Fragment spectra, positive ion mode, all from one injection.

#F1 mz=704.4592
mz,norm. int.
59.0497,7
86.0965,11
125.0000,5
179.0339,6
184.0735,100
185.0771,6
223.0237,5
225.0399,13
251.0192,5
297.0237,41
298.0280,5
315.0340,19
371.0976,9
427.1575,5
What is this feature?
Fragments with one fitting formula: 86.0965 C5H12N+, 59.0497 C3H7O+. Elutes at 5.6 min.

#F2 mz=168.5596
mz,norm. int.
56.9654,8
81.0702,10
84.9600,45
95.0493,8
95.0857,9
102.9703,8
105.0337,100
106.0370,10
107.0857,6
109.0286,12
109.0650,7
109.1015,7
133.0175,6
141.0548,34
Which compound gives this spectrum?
No confident match or formula. Elutes at 3.0 min.

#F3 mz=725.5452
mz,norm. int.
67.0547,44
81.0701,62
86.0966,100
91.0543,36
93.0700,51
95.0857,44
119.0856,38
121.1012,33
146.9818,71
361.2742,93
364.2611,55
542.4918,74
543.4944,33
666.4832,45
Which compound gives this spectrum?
Fragments with one fitting formula: 93.0700 C7H9+, 86.0966 C5H12N+, 81.0701 C6H9+. Possible markers: 86.0966 (leucine or isoleucine immonium). Elutes at 5.1 min.

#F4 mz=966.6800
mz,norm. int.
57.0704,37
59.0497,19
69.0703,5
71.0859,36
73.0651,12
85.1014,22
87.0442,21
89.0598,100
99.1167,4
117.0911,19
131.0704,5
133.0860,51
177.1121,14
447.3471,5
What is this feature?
Fragments with one fitting formula: 89.0598 C4H9O2+, 71.0859 C5H11+, 57.0704 C4H9+. Possible markers: 89.0598 (polyethylene glycol unit). Elutes at 4.5 min.

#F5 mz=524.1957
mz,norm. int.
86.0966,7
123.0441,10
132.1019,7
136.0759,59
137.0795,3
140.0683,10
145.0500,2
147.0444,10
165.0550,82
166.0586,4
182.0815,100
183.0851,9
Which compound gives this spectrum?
Ion formula probably C19H35NNaO14+. This ion alone may not settle the call. Elutes at 0.4 min.

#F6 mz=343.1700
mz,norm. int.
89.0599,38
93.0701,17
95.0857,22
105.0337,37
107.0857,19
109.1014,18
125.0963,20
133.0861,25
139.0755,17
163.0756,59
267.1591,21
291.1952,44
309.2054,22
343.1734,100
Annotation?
Fragments with one fitting formula: 125.0963 C8H13O+, 95.0857 C7H11+, 89.0599 C4H9O2+. Possible markers: 89.0599 (polyethylene glycol unit). Elutes at 3.2 min.

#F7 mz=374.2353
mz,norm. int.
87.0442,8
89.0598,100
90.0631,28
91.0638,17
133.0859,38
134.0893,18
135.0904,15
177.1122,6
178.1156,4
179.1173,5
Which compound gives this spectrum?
Fragments with one fitting formula: 89.0598 C4H9O2+, 87.0442 C4H7O2+. Possible markers: 89.0598 (polyethylene glycol unit). Candidate ion formulas, none certain: C19H36NO4S+ (score 0.14, explains 60%). Elutes at 1.8 min.

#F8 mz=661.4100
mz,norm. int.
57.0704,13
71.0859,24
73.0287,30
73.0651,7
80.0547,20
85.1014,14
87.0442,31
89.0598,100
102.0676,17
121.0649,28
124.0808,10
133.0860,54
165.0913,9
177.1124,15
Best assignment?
Fragments with one fitting formula: 89.0598 C4H9O2+, 87.0442 C4H7O2+, 73.0287 C3H5O2+. Possible markers: 89.0598 (polyethylene glycol unit). Elutes at 4.3 min.

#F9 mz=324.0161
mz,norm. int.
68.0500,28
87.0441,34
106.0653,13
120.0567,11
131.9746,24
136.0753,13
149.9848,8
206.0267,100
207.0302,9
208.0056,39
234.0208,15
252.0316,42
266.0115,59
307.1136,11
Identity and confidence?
Fragments with one fitting formula: 106.0653 C7H8N+, 87.0441 C4H7O2+, 68.0500 C4H6N+. Candidate ion formulas, none certain: C13H10NO7S+ (score 0.32, explains 86%). Elutes at 1.3 min.

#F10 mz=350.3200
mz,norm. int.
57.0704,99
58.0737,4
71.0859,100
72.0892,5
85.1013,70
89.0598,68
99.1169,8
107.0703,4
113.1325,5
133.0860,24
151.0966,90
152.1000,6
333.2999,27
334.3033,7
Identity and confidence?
Fragments with one fitting formula: 85.1013 C6H13+, 71.0859 C5H11+, 57.0704 C4H9+. Elutes at 4.6 min.

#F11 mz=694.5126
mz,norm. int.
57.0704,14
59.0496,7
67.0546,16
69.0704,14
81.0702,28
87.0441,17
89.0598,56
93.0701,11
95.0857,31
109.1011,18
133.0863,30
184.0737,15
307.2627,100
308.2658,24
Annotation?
Fragments with one fitting formula: 133.0863 C6H13O3+, 95.0857 C7H11+, 89.0598 C4H9O2+. Possible markers: 133.0863 (polyethylene glycol unit), 89.0598 (polyethylene glycol unit). Candidate ion formulas, none certain: C36H72NO11+ (score 0.10, explains 94%). Elutes at 5.0 min.

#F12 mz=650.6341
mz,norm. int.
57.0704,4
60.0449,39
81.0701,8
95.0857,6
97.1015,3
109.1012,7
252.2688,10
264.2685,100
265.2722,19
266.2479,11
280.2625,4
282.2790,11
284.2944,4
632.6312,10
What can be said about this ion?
Fragments with one fitting formula: 109.1012 C8H13+, 81.0701 C6H9+, 60.0449 C2H6NO+. Elutes at 5.9 min.

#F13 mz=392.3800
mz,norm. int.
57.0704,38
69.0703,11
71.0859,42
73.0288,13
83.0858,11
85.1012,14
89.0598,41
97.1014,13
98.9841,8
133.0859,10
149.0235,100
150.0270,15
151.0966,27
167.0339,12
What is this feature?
Fragments with one fitting formula: 89.0598 C4H9O2+, 71.0859 C5H11+, 57.0704 C4H9+. Possible markers: 89.0598 (polyethylene glycol unit). Elutes at 5.6 min.

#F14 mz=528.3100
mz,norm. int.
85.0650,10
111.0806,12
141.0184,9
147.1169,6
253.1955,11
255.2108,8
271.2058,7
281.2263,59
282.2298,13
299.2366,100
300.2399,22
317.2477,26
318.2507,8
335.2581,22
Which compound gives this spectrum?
Fragments with one fitting formula: 147.1169 C11H15+, 111.0806 C7H11O+, 85.0650 C5H9O+. Candidate ion formulas, none certain: C26H46N3O6S+ (score 0.08, explains 100%). Elutes at 2.9 min.

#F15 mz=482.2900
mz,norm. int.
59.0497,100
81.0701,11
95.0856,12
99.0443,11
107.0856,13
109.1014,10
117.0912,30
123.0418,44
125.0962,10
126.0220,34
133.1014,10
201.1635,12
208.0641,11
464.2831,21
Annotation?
Fragments with one fitting formula: 117.0912 C6H13O2+, 107.0856 C8H11+, 59.0497 C3H7O+. Elutes at 3.1 min.

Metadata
Organism or sample type: Homo sapiens
MS platform: Q Exactive
Sample metadata: material: feces; time: day 4; method: C18 reverse phase, positive ESI, Q Exactive; extract: ethanol-water (9:1)
Accession: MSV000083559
